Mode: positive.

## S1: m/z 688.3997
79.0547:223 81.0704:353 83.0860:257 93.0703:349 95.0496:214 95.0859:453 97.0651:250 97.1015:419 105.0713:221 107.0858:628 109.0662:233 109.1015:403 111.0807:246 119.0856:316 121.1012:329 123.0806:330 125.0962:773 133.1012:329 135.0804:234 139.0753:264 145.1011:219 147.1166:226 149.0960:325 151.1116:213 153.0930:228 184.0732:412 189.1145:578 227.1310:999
Ranked ion formulas (unconfirmed): C45H54NO5+, score 0.11. Fragments with one fitting formula: 107.0858 C8H11+, 97.1015 C7H13+, 95.0859 C7H11+. RT = 4.9 min

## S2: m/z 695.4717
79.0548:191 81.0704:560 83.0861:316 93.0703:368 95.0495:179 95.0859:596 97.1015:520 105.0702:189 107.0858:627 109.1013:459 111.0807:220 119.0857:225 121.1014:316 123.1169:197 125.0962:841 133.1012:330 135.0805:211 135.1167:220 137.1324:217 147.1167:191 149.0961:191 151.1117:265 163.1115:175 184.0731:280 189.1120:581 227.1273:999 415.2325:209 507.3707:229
Ranked ion formulas (unconfirmed): C39H67O10+, score 0.80. If right, neutral C39H66O10, [M+H]+. Fragments with one fitting formula: 107.0858 C8H11+, 95.0859 C7H11+, 81.0704 C6H9+. RT = 5.6 min

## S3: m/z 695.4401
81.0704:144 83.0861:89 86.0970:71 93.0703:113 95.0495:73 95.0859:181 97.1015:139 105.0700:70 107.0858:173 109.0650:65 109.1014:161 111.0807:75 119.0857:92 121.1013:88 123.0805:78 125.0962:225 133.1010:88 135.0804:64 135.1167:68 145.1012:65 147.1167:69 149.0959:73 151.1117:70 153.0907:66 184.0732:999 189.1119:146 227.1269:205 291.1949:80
Ranked ion formulas (unconfirmed): C44H59N2O5+, score 0.10. Fragments with one fitting formula: 109.1014 C8H13+, 107.0858 C8H11+, 95.0859 C7H11+. RT = 5.4 min

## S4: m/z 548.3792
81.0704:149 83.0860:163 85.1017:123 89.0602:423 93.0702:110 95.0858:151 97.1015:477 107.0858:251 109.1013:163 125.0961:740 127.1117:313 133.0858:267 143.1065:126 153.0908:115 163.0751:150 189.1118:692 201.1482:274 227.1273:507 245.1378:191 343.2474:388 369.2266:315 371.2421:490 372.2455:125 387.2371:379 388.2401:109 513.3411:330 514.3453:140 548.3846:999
Ranked ion formulas (unconfirmed): C28H54NO9+, score 0.74. Mass differences fit H2O + NH3 to 513.3411. Fragments with one fitting formula: 127.1117 C8H15O+, 97.1015 C7H13+, 89.0602 C4H9O2+. RT = 5.4 min

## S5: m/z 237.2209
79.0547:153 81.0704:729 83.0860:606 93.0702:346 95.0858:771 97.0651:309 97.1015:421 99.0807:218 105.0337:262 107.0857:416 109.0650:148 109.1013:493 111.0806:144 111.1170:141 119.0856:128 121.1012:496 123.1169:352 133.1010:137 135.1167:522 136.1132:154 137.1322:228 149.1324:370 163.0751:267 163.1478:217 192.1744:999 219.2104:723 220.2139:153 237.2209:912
Composition C16H29O+; not identified further. (p = 1.00). RT = 5.2 min

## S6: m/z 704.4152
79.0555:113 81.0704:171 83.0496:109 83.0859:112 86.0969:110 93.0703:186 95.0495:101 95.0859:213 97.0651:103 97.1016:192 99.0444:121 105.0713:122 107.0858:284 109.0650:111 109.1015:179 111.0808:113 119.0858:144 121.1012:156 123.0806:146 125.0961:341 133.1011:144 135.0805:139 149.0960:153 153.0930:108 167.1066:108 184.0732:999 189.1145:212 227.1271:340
Ranked ion formulas (unconfirmed): C42H58NO8+, score 0.33. Fragments with one fitting formula: 107.0858 C8H11+, 97.1016 C7H13+, 95.0859 C7H11+. RT = 4.9 min

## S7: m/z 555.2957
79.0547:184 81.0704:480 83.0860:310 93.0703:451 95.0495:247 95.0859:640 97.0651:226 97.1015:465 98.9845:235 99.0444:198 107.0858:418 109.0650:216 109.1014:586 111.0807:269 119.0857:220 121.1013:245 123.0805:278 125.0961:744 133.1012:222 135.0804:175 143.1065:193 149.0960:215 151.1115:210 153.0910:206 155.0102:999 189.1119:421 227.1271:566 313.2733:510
Ranked ion formulas (unconfirmed): C27H48NaO8S+, score 0.14. Fragments with one fitting formula: 109.1014 C8H13+, 95.0859 C7H11+, 81.0704 C6H9+. RT = 5.2 min

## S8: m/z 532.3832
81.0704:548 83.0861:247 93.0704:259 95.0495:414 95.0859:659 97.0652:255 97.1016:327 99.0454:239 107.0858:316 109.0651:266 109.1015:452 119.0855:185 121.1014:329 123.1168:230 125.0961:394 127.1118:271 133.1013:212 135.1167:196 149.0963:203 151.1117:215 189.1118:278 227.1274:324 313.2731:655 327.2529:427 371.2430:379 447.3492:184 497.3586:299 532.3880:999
Ranked ion formulas (unconfirmed): C28H54NO8+, score 0.74. Fragments with one fitting formula: 109.1015 C8H13+, 95.0859 C7H11+, 81.0704 C6H9+. RT = 5.8 min

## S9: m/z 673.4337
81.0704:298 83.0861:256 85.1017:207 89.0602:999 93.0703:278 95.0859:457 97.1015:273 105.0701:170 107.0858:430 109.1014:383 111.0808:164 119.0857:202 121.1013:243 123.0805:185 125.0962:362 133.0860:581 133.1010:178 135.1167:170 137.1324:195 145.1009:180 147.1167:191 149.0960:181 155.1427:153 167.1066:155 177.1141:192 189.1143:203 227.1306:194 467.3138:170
Fragments with one fitting formula: 107.0858 C8H11+, 95.0859 C7H11+, 89.0602 C4H9O2+. RT = 5.4 min

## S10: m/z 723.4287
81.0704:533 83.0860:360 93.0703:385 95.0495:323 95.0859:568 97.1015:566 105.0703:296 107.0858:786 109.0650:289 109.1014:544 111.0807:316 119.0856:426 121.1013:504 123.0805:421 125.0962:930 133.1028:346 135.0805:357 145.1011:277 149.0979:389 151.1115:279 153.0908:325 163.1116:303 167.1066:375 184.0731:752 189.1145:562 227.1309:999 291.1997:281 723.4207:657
Fragments with one fitting formula: 107.0858 C8H11+, 97.1015 C7H13+, 95.0859 C7H11+. RT = 5.0 min

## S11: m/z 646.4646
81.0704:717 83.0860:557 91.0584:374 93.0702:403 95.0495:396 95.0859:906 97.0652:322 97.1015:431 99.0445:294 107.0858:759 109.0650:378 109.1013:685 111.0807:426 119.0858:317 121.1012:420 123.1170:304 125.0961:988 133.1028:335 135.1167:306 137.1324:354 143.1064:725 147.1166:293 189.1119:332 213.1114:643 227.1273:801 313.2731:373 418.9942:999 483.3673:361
Fragments with one fitting formula: 143.1064 C8H15O2+, 107.0858 C8H11+, 95.0859 C7H11+. RT = 5.8 min

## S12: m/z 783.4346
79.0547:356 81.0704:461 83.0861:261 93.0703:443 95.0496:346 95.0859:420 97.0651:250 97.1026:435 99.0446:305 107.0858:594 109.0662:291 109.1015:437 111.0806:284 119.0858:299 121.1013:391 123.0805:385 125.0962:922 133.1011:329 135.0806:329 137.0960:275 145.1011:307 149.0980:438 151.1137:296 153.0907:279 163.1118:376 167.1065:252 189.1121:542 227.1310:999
Fragments with one fitting formula: 107.0858 C8H11+, 93.0703 C7H9+, 81.0704 C6H9+. RT = 5.0 min

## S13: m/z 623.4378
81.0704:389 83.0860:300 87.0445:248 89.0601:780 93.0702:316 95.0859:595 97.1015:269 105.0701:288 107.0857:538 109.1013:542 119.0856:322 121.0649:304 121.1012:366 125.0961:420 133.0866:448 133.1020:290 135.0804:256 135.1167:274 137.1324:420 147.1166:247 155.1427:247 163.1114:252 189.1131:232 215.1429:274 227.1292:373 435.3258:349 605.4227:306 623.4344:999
Fragments with one fitting formula: 109.1013 C8H13+, 95.0859 C7H11+, 89.0601 C4H9O2+. RT = 5.2 min

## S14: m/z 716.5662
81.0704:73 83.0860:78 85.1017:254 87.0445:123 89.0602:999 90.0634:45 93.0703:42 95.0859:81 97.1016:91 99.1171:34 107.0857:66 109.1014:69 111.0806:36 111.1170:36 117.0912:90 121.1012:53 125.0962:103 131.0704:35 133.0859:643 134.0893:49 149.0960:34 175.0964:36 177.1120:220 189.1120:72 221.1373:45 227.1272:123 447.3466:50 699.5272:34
Ranked ion formulas (unconfirmed): C40H78NO9+, score 0.86. If right, neutral C40H77NO9, [M+H]+. Fragments with one fitting formula: 89.0602 C4H9O2+, 87.0445 C4H7O2+, 85.1017 C6H13+. RT = 5.6 min

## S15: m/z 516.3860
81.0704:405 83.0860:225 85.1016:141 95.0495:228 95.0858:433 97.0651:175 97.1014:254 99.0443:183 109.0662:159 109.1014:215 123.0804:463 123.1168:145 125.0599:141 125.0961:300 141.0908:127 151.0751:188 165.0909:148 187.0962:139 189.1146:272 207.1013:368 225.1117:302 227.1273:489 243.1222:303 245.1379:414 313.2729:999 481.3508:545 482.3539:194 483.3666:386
Composition C28H54NO7+; not identified further. Class: Glycerolipids. This scan alone may not settle the call. (p = 0.90). RT = 5.8 min

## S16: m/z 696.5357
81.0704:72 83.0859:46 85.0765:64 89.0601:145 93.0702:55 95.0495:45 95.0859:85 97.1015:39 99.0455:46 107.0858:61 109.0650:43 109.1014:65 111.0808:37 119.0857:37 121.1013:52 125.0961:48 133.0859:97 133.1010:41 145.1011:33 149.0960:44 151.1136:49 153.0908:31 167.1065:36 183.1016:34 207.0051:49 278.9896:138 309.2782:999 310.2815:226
Fragments with one fitting formula: 95.0859 C7H11+, 89.0601 C4H9O2+, 81.0704 C6H9+. RT = 5.8 min

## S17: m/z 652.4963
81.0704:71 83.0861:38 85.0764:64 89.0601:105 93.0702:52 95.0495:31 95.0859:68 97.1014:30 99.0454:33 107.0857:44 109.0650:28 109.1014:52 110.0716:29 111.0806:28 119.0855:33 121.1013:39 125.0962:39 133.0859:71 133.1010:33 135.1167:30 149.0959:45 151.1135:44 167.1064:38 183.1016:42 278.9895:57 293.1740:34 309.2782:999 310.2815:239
Best ion formula, uncertain: C34H70NO10+. This scan alone may not settle the call. (p = 0.56). RT = 5.9 min.
Possible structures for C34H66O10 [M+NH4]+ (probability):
CCCCCCCCC=CCCCCCCCC(=O)OCCOCCOCCOCCOCCOCCOCCOCCO, p=0.31
something else, p=0.69

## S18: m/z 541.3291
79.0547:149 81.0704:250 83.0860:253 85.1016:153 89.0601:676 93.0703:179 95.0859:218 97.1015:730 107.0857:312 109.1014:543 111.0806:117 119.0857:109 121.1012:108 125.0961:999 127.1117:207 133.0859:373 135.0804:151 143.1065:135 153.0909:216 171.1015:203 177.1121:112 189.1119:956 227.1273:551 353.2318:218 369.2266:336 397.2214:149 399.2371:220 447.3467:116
Ranked ion formulas (unconfirmed): C29H50O7P+, score 0.23. Fragments with one fitting formula: 109.1014 C8H13+, 97.1015 C7H13+, 89.0601 C4H9O2+. RT = 5.4 min

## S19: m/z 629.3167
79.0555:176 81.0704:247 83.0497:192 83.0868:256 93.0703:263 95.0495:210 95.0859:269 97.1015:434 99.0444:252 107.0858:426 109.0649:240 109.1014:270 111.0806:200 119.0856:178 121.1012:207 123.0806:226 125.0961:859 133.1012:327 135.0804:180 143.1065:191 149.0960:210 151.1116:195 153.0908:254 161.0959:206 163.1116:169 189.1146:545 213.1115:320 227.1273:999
Fragments with one fitting formula: 109.1014 C8H13+, 107.0858 C8H11+, 97.1015 C7H13+. RT = 4.8 min

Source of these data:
Source given for the study: drinking fountain
Instrument: Q Exactive
Preparation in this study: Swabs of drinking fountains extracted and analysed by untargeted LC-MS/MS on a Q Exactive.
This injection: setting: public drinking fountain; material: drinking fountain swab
Data set: Wide MS Course Human Habitat Group 5
Tags: Metabolomics, Meta-metabolimcs
